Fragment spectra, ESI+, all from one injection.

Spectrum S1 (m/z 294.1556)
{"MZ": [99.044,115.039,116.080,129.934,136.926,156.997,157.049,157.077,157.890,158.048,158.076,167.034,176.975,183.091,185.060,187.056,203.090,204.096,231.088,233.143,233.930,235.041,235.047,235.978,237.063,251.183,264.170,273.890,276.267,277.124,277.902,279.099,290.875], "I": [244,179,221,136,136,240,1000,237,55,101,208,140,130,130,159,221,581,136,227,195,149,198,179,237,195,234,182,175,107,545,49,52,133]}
Ion formula C12H24NO7+; adduct and structure open. A better scan would help confirm this. Some main peaks are unassigned, so the spectrum may be mixed. It comes off at 1.2 min.

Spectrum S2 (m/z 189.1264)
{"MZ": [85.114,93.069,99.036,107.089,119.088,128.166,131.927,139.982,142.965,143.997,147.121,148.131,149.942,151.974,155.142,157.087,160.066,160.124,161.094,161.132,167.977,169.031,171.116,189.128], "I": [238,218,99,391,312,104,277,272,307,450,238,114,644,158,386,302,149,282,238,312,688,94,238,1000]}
Tentative composition C13H17O+. This spectrum alone may not be enough to confirm it. Some main peaks are unassigned, so the spectrum may be mixed. It comes off at 1.2 min.

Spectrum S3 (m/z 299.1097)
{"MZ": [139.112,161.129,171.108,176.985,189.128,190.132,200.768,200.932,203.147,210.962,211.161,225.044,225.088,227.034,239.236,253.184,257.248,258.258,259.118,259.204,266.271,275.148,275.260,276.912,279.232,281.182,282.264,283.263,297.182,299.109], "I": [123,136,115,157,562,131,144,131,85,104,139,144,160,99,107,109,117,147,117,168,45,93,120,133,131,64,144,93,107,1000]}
Tentative composition C12H20NaO7+. Another ion of the same compound would help confirm this. Some main peaks are unassigned, so the spectrum may be mixed. It comes off at 1.5 min.

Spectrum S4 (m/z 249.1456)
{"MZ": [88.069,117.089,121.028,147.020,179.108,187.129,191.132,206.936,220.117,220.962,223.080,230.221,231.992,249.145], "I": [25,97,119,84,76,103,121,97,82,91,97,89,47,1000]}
Tentative composition C13H22NaO3+. Another ion of the same compound would help confirm this. It comes off at 1.5 min.

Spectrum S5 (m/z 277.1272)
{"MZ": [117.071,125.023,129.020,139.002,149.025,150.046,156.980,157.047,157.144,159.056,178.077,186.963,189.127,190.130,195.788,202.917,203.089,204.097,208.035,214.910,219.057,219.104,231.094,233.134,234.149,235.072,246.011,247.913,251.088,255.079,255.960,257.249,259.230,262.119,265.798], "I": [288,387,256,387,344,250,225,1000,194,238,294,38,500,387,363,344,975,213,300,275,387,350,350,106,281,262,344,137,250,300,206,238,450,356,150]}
Tentative composition C12H21O7+. Some main peaks are unassigned, so the spectrum may be mixed. It comes off at 1.5 min.

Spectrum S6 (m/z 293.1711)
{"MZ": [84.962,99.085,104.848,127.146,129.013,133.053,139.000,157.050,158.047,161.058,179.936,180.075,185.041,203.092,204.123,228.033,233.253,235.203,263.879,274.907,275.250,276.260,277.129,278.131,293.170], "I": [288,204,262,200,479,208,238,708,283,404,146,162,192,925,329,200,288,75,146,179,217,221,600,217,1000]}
Tentative composition C15H26NaO4+. Another ion of the same compound would help confirm this. Some main peaks are unassigned, so the spectrum may be mixed. It comes off at 1.6 min.

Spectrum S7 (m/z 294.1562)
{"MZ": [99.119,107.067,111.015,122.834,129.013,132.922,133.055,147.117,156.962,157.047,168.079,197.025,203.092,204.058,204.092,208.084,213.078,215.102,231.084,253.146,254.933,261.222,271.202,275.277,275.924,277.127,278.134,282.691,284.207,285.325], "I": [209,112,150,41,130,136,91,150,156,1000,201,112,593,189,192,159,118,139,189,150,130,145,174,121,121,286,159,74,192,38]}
Neutral losses: C3H9NO2 to 203.092. Low-mass fragments fit 147.117 C11H15+. It comes off at 1.9 min.

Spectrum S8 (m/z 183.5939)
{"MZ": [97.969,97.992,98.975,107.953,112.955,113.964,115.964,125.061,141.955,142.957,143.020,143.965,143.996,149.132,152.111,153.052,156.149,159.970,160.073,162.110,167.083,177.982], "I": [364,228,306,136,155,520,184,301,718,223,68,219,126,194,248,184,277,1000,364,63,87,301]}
Unassigned. It comes off at 1.9 min.

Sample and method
Organism listed for the study: Homo sapiens
Instrument: maXis
Material: personal beauty product
Method: UPLC-Q-TOF maXis positive mode
Project: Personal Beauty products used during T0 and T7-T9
